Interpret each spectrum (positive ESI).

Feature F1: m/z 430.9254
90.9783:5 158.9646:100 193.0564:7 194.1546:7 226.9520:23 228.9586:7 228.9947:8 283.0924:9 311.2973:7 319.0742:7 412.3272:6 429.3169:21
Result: Likely inorganic or metal-containing ion. RT 42.5 min.

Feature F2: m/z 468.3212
86.0956:3 104.1065:34[C5H14NO+] 123.1169:3 125.0007:6[C2H6O4P+] 166.0616:5[C5H13NO3P+] 167.9793:4 183.0112:3 183.8567:3 184.0733:100 185.0760:6 186.0743:4 187.0759:3 205.1429:3 215.9572:3 258.1089:6 285.2450:6 298.3097:3 329.0591:3 391.2329:4 409.1741:17 410.1794:4 450.2938:3
Result: Ion formula probably C23H51NO4PS+. RT 28.8 min.
Candidates, with the chance of each: CCCCCCCCCCCCCCCCSCCOP(=O)([O-])OCC[N+](C)(C)C as [M+H]+, p=0.17; CCCCCCCCCCCCCCCSCCCOP(=O)(O)OCC[N+](C)(C)C as [M+H]+, p=0.06; other, p=0.77

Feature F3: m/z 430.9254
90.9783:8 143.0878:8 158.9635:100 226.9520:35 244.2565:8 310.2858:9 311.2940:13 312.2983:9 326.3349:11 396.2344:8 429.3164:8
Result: Likely inorganic or metal-containing ion. RT 41.8 min.

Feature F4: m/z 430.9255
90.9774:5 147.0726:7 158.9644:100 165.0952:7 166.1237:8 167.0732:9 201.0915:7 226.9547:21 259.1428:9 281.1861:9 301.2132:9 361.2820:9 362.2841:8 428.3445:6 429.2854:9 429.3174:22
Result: Likely inorganic or metal-containing ion. RT 42.4 min.

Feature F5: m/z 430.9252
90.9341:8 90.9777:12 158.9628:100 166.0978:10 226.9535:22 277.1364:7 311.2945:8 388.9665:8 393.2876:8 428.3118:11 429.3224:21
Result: Likely inorganic or metal-containing ion. RT 41.8 min.

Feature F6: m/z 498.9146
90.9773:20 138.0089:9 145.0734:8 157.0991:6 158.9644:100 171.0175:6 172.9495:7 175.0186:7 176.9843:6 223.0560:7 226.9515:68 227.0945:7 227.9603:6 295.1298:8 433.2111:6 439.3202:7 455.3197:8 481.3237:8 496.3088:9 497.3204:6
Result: Likely inorganic or metal-containing ion. RT 42.5 min.

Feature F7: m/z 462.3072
120.9661:8 145.9962:7 164.0083:4 176.9904:12 184.9445:4 207.1409:4 218.2008:4 290.2823:4 311.9547:5 338.2830:5 339.2861:23 339.3589:5 383.2040:5 392.2430:5 399.2260:9 401.2419:11[C28H33O2+] 402.2462:11[C27H32NO2+] 417.2439:14 418.2296:5 419.0148:5 419.2541:100 420.2590:26
Result: Ion formula probably C29H40N3O2+. The call may need more than this one scan. RT 33.1 min.
Candidates for C29H39N3O2 [M+H]+, with the chance of each: echinulin, C=CC(C)(C)c1[nH]c2c(CC=C(C)C)cc(CC=C(C)C)cc2c1CC1N=C(O)C(C)N=C1O, p=0.40; other, p=0.60

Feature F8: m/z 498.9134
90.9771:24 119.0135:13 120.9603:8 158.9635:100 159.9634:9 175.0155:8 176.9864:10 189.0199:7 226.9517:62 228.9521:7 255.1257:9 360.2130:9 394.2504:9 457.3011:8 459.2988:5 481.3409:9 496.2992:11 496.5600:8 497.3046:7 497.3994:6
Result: Likely inorganic or metal-containing ion. RT 42.5 min.

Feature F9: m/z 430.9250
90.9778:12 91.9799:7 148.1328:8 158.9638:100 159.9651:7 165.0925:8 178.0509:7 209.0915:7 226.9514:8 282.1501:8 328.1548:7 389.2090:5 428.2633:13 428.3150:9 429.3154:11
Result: Likely inorganic or metal-containing ion. RT 42.3 min.

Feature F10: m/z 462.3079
80.0712:4 109.0993:6[C8H13+] 120.0806:5 120.9647:18 125.0947:5[C8H13O+] 145.9955:17 155.0101:4 160.9648:5 176.9920:7 196.0067:10 221.1210:6 226.9684:5 333.4047:4 334.1725:5 337.2760:4 339.2847:29 341.2993:4 393.1651:6 401.2388:22 419.2521:100 420.2600:21[C26H34N3O2+] 421.2585:11
Result: Ion formula probably C29H40N3O2+. The call may need more than this one scan. RT 33.0 min.
Candidates for C29H39N3O2 [M+H]+, with the chance of each: echinulin, C=CC(C)(C)c1[nH]c2c(CC=C(C)C)cc(CC=C(C)C)cc2c1CC1N=C(O)C(C)N=C1O, p=0.48; other, p=0.52

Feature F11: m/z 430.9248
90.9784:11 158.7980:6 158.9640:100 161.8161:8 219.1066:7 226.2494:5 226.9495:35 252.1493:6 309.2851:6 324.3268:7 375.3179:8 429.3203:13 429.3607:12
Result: Likely inorganic or metal-containing ion. RT 42.6 min.

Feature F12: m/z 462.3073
94.0679:6 121.1046:6 133.1017:6[C10H13+] 145.1067:5 146.0004:11 176.9912:13 178.0004:5 195.1171:6[C15H15+] 226.9514:6 283.9393:6 339.2845:27 362.0110:5 385.7655:6 398.3940:6 401.2439:9[C28H33O2+] 411.4556:5 417.2336:12 419.2527:100 420.2555:20 421.2075:5 421.2719:7 460.3609:6
Result: Ion formula probably C29H40N3O2+. The call may need more than this one scan. RT 33.0 min.
Candidates for C29H39N3O2 [M+H]+, with the chance of each: echinulin, C=CC(C)(C)c1[nH]c2c(CC=C(C)C)cc(CC=C(C)C)cc2c1CC1N=C(O)C(C)N=C1O, p=0.40; other, p=0.60

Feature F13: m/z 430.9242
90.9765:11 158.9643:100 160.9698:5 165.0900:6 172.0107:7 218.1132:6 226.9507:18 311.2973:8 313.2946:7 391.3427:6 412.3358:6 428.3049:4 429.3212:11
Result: Likely inorganic or metal-containing ion. RT 42.4 min.

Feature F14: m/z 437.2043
127.0368:24 155.0089:15[C5H3N2O4+] 169.0470:20 184.8906:20 203.1772:28[C15H23+] 219.1006:21[C13H15O3+] 230.0790:22 231.0964:24[C9H15N2O5+] 240.1043:20[C8H18NO7+] 259.0943:14 263.1293:20 266.2826:48 267.2889:23 303.1208:100 304.1265:49 380.3840:17 419.1982:21 435.1728:21
Result: Ion formula probably C20H29N4O7+. The call may need more than this one scan. RT 32.8 min.

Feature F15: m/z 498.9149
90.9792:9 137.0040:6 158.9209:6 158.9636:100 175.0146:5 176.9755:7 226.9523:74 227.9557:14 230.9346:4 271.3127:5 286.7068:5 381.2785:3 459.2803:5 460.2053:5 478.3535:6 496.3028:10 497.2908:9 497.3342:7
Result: Likely inorganic or metal-containing ion. RT 42.6 min.

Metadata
Source: Homo sapiens
Acquired on: maXis
Material: sputum
Method: maXis instrument, HPLC
Clinical group: cystic fibrosis
Study: CF sputum HPLC CF v non-CF maxis
